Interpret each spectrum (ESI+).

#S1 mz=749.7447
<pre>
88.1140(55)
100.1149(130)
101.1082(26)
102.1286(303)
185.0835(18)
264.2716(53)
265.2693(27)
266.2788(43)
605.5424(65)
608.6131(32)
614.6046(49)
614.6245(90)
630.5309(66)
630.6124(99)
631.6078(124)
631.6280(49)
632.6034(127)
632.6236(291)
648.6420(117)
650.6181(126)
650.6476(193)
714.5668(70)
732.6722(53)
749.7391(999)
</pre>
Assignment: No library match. No confident formula. Small ions: 102.1286 C6H16N+, 101.1082 C5H13N2+. Elutes at 8.5 min.

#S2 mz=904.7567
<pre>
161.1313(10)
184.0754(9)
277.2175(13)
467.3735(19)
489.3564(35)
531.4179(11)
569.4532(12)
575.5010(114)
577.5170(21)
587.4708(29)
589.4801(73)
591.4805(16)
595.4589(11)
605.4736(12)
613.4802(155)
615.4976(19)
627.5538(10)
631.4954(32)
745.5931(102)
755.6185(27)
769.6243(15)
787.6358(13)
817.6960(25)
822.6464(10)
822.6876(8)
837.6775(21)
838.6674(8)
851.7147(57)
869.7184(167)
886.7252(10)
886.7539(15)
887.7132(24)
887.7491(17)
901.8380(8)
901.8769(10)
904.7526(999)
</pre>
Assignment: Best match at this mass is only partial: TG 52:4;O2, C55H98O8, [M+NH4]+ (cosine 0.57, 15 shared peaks). No confident formula. Neutral losses: H2O + NH3 to 869.7184. Elutes at 8.5 min.

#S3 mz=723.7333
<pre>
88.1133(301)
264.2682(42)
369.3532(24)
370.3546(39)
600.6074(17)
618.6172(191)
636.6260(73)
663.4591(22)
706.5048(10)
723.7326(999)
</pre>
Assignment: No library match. Formula candidates: C46H95N2O3+ 0.38. Small ions: 88.1133 C5H14N+. Elutes at 8.7 min.

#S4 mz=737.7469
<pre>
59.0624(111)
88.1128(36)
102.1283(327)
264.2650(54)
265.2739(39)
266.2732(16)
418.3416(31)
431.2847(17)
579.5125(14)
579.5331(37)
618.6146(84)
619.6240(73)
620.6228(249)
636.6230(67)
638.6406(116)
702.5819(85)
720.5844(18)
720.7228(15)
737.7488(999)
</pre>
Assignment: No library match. Formula candidates: C47H97N2O3+ 0.54. The first would be C47H96N2O3 as [M+H]+. If C47H97N2O3+: main product ions: 720.7228 C47H94NO3+, 638.6406 C41H84NO3+, 102.1283 C6H16N+, 88.1128 C5H14N+. Elutes at 8.7 min.

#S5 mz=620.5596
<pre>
264.2699(93) C18H34N+
265.2711(100)
266.2819(22)
283.2905(22)
321.2798(678) C21H37O2+
323.2946(717) C21H39O2+
525.2184(52)
533.3668(25)
537.2505(23)
555.2546(37)
585.5290(29)
602.6157(34)
603.3906(27)
603.5415(160)
603.6174(34)
620.5588(999) C39H74NO4+ precursor
</pre>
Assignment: A weak lead: Cer 39:3;O3, C39H73NO4, [M+H]+. (p = 0.50). Elutes at 8.7 min.

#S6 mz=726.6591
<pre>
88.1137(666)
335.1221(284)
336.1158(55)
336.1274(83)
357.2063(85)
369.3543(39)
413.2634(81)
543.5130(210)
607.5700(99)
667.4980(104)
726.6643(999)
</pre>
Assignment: The ion is C44H88NO6+. This scan alone may not settle the call. Elutes at 8.7 min.

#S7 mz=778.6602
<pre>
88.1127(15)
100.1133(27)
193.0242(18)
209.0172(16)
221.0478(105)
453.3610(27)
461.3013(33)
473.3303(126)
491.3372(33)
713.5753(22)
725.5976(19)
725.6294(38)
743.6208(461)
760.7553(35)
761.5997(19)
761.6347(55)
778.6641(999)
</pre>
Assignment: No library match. No confident formula. Neutral losses: NH3 to 761.6347. Small ions: 100.1133 C6H14N+. Elutes at 8.7 min.

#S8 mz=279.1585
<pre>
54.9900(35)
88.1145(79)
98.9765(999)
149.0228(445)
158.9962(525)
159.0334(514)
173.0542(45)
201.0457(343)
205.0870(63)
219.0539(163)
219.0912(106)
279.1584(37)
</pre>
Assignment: Reads as calcium adduct ion (CaC10H27N2O4+). (p = 0.73). Elutes at 8.7 min.

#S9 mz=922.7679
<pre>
277.2159(13) C18H29O2+
313.2726(6)
467.3741(20) C28H51O5+
491.3744(19) C30H51O5+
493.3885(24) C30H53O5+
505.3863(8)
531.3996(9)
577.5179(198) C37H69O4+
587.4970(9)
589.4815(76) C37H65O5+
605.4786(17) C37H65O6+
615.4940(152)
631.4925(23)
649.4988(9)
747.6123(35) C46H83O7+
778.6037(13)
837.6791(44) C50H93O9+ (C5H11N lost)
853.7219(12)
869.7065(7)
871.7361(93)
887.7287(14) C55H99O8+ (H2O + NH3 lost)
922.7673(999) C55H104NO9+ precursor
</pre>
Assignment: Best ion formula, uncertain: C55H104NO9+. Elutes at 8.8 min.

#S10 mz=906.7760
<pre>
277.2149(24) C18H29O2+
467.3738(10)
491.3752(61) C30H51O5+
493.3892(14) C30H53O5+
533.4185(17) C33H57O5+
577.5181(193) C37H69O4+
589.4805(150) C37H65O5+
615.4944(324)
633.5021(10)
747.6114(147) C46H83O7+
853.7319(42) C55H97O6+ (2 H2O + NH3 lost)
871.7365(256) C55H99O7+ (H2O + NH3 lost)
888.6885(13)
888.7707(15) C55H102NO7+ (H2O lost)
889.6913(23)
889.7445(13) C55H101O8+ (NH3 lost)
906.7718(999) C55H104NO8+ precursor
</pre>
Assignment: The ion is C55H104NO8+. Class: Glycerolipids. (p = 0.99). Elutes at 8.8 min.

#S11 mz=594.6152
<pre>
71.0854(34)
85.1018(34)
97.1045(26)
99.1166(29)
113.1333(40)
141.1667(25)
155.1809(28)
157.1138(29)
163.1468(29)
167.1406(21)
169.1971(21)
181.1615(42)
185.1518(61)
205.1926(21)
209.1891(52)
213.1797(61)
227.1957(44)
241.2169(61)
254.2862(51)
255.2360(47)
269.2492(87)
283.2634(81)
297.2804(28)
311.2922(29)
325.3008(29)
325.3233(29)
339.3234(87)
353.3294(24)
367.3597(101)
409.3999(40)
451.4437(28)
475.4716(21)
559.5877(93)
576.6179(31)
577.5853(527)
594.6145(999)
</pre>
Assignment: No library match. No confident formula. Small ions: 113.1333 C8H17+, 99.1166 C7H15+, 85.1018 C6H13+, 71.0854 C5H11+. Elutes at 8.8 min.

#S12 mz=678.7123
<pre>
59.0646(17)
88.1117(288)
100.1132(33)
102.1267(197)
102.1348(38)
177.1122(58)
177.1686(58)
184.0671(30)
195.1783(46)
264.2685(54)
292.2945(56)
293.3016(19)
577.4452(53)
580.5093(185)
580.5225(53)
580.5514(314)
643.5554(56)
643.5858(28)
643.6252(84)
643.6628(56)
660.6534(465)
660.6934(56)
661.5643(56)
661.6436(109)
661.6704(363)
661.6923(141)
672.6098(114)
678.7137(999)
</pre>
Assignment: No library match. No confident formula. Small ions: 102.1267 C6H16N+, 100.1132 C6H14N+, 88.1117 C5H14N+. Elutes at 8.8 min.

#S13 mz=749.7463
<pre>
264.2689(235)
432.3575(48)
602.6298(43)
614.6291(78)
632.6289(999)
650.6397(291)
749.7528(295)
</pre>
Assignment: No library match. Formula candidates: C53H97O+ 0.13. Elutes at 8.9 min.

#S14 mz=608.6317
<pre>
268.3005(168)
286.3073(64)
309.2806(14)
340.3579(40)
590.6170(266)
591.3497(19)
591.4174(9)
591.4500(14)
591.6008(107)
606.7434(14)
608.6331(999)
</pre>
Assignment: The ion is C40H82NO2+. This scan alone may not settle the call. Elutes at 8.9 min.

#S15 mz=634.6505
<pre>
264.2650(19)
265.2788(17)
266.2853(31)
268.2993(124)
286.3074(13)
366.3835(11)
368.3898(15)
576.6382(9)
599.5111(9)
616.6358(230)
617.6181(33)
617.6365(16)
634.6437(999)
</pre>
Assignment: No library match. Formula candidates: C42H84NO2+ 0.73. If C42H84NO2+: fragment formulas: 616.6358 C42H82NO+, 368.3898 C24H50NO+, 268.2993 C18H38N+, 266.2853 C18H36N+. Elutes at 8.9 min.

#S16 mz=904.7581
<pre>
277.2164(20)
293.2108(141) C18H29O3+
573.4871(25)
575.5026(171) C37H67O4+
577.5181(347) C37H69O4+
589.4822(76) C37H65O5+
597.4876(45)
605.4764(471) C37H65O6+
613.4832(154)
631.4921(631) C39H67O6+
769.6332(25)
851.7074(62) C55H95O6+ (2 H2O + NH3 lost)
853.7258(171)
869.7221(188) C55H97O7+ (H2O + NH3 lost)
886.7488(47) C55H100NO7+ (H2O lost)
887.7300(137) C55H99O8+ (NH3 lost)
904.7573(999) C55H102NO8+ precursor
</pre>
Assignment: Best ion formula, uncertain: C55H102NO8+. Elutes at 9.0 min.

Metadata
Sample origin: Mus musculus
Sample: health: diabetic; enos background: +/+; material: plasma; genotype: db/db
Title: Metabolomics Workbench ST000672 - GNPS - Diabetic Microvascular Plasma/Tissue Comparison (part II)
